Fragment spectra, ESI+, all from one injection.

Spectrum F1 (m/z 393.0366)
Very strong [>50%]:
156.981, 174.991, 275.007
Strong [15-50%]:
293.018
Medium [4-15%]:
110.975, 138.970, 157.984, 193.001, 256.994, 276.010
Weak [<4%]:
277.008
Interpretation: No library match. Formula candidates: C10H19O12P2+, score 0.25; C11H13N4O10S+, score 0.20. RT 0.4 min.

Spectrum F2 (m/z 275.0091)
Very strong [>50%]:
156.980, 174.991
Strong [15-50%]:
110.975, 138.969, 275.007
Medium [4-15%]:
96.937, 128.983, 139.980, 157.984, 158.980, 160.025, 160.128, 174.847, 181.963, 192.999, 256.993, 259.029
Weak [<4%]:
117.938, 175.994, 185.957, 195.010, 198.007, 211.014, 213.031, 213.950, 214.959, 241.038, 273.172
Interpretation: Likely metal adduct ion. RT 0.4 min.

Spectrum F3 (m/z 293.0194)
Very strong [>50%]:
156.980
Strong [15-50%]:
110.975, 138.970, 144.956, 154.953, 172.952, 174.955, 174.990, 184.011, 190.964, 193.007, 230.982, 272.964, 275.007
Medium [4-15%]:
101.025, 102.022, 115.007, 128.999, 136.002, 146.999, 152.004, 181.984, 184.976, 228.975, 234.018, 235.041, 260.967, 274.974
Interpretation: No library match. Formula candidates: C7H9N4O7S+, score 0.17. Losses from the precursor: H2O to 275.007. RT 0.4 min.

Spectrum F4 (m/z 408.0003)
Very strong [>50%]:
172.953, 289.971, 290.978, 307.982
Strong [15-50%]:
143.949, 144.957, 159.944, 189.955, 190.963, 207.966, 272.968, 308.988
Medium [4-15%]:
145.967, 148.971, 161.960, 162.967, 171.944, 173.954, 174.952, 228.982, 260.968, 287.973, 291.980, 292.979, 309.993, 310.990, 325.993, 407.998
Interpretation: Likely inorganic or metal-containing ion. RT 0.4 min.

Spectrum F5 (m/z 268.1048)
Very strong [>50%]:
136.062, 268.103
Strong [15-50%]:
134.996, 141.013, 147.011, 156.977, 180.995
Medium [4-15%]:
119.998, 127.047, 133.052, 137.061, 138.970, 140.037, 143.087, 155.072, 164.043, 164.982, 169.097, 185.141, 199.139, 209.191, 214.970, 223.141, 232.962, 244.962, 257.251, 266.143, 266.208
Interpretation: Ion formula C10H14N5O4+; adduct and structure open. This scan alone may not settle the call. RT 0.5 min.

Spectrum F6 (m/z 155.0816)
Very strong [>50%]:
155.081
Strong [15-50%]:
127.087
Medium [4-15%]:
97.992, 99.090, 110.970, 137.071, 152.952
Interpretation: Ion C7H11N2O2+, likely [M+H]+ of C7H10N2O2; structure open. RT 0.6 min.
Ranked candidates for C7H10N2O2 [M+H]+: 4-methyl-4,7-diazaspiro[2.5]octane-5,8-dione, CN1C(=O)CNC(=O)C12CC2 (10%) | 3-ethylidene-6-methylpiperazine-2,5-dione, CC=C1NC(=O)C(C)NC1=O (6%) | 1-prop-2-enylpiperazine-2,5-dione, C=CCN1CC(=O)NCC1=O (5%) | not listed (79%)
Annotated peaks: 155.081 = C7H11N2O2+ (precursor) | 137.071 = C7H9N2O+ | 127.087 = C6H11N2O+ | 99.090 = C5H11N2+

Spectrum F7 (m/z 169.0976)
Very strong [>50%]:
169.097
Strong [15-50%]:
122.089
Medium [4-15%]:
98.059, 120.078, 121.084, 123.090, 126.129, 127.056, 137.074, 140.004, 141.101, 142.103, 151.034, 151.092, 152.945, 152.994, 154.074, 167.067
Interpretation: Best ion formula, uncertain: C8H13N2O2+. This scan alone may not settle the call. RT 0.7 min.

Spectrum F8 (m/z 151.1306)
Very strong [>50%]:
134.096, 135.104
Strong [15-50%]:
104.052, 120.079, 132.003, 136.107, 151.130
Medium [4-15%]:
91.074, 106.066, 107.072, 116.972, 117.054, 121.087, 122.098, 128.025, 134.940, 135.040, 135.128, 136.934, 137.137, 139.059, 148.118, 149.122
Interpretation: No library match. No formula scored well. By mass alone: 91.074 C4H11O2+. RT 1.4 min.

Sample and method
Source given for the study: mixed oral bacterial isolates
Instrument: maXis
Sample metadata: material: biofilm extract
Study: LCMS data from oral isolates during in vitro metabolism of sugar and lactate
